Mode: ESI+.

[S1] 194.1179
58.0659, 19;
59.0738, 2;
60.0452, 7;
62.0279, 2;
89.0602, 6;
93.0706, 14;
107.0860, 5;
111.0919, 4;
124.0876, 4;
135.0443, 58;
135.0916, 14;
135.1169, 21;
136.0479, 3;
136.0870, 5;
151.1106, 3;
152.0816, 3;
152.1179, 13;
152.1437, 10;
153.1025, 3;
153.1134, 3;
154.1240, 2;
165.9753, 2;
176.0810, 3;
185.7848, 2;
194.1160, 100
Mass differences fit C3H9N to 135.0443. Formula: undetermined. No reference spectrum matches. RT = 829 s

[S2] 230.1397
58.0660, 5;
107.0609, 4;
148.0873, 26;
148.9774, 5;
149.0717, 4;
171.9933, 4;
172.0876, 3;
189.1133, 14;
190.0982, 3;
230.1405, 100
Ion formula probably C12H16N5+. RT = 828 s.
Peak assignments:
- 58.0660 C3H8N+
- 107.0609 C6H7N2+
- 148.0873 C8H10N3+ loss of C4H6N2
- 172.0876 C10H10N3+ loss of C2H6N2
- 189.1133 C10H13N4+ loss of C2H3N
- 230.1405 C12H16N5+ precursor

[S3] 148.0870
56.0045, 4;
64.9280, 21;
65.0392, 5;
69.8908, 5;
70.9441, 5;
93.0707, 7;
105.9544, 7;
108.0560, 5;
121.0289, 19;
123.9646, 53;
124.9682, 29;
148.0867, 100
Ion formula probably C8H10N3+. This scan alone may not settle the call. Much of the strong signal is not assigned to this ion. RT = 642 s

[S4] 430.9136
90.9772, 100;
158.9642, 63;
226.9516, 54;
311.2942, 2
Likely salt cluster ion: C6H6O12Na7+. RT = 829 s

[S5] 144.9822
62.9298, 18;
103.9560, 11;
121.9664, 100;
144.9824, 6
Reads as inorganic or metal-containing ion. RT = 711 s

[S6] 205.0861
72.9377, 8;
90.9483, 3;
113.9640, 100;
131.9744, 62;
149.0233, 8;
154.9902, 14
Composition C12H13O3+; not identified further. This scan alone may not settle the call. Much of the strong signal is not assigned to this ion. RT = 638 s

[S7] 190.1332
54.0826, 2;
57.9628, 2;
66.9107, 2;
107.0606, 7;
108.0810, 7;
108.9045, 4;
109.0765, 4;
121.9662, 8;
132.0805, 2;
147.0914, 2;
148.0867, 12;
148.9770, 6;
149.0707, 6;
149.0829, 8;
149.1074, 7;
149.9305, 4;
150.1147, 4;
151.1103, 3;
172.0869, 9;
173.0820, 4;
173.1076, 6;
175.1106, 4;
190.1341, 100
Ion formula probably C11H16N3+. RT = 829 s.
Peak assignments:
- 107.0606 C6H7N2+ loss of C5H9N
- 108.0810 C7H10N+ loss of C4H6N2
- 109.0765 C6H9N2+ loss of C5H7N
- 132.0805 C9H10N+ loss of C2H6N2
- 147.0914 C9H11N2+ loss of C2H5N
- 148.0867 C8H10N3+ loss of C3H6
- 149.1074 C9H13N2+ loss of C2H3N
- 150.1147 C9H14N2+•
- 151.1103 C8H13N3+•
- 173.1076 C11H13N2+ loss of NH3
- 175.1106 C10H13N3+•
- 190.1341 C11H16N3+ precursor

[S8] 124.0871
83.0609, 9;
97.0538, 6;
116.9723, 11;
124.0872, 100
Ion formula probably C6H10N3+. RT = 765 s

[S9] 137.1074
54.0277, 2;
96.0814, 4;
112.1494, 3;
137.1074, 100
Composition C8H13N2+; not identified further. RT = 821 s

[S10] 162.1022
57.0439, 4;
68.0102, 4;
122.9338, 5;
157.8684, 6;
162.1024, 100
Ion formula probably C9H12N3+. This scan alone may not settle the call. RT = 825 s

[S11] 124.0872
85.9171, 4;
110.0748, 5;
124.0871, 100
Ion formula probably C6H10N3+. This scan alone may not settle the call. RT = 704 s

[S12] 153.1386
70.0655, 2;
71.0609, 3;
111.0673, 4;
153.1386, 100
Composition C9H17N2+; not identified further. RT = 824 s.
Peak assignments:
- 70.0655 C4H8N+ loss of C5H9N
- 71.0609 C3H7N2+ loss of C6H10
- 153.1386 C9H17N2+ precursor

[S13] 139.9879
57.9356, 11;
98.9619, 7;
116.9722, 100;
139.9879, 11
Reads as inorganic or metal-containing ion. RT = 807 s

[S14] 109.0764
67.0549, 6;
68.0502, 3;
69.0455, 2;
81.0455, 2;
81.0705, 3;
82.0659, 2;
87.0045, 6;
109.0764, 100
Composition C6H9N2+; not identified further. RT = 643 s.
Peak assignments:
- 67.0549 C5H7+ loss of CH2N2
- 68.0502 C4H6N+ loss of C2H3N
- 69.0455 C3H5N2+ loss of C3H4
- 81.0455 C4H5N2+ loss of C2H4
- 82.0659 C5H8N+ loss of HCN
- 109.0764 C6H9N2+ precursor

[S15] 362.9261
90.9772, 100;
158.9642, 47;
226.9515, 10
Likely salt cluster ion: C5H5O10Na6+. RT = 829 s

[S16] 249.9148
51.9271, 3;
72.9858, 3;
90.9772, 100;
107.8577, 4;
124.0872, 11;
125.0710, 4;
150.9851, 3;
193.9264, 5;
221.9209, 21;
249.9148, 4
Reads as inorganic or metal-containing ion. RT = 828 s

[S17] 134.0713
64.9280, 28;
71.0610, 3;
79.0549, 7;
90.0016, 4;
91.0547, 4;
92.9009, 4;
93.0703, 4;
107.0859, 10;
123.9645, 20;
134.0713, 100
Composition C7H8N3+; not identified further. This scan alone may not settle the call. RT = 638 s

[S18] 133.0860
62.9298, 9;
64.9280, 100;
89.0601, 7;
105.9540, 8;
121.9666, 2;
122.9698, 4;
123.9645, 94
Ion C6H13O3+, likely [M+H]+ of C6H12O3; structure open. Much of the strong signal is not assigned to this ion. RT = 824 s

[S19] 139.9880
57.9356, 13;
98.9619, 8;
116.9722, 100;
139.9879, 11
Reads as inorganic or metal-containing ion. RT = 716 s

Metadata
Species named by the depositors: Rattus norvegicus
Acquired on: Q Exactive
Sample metadata: method: wash method
Title: ONR Primary - Stool and Plasma
Tags: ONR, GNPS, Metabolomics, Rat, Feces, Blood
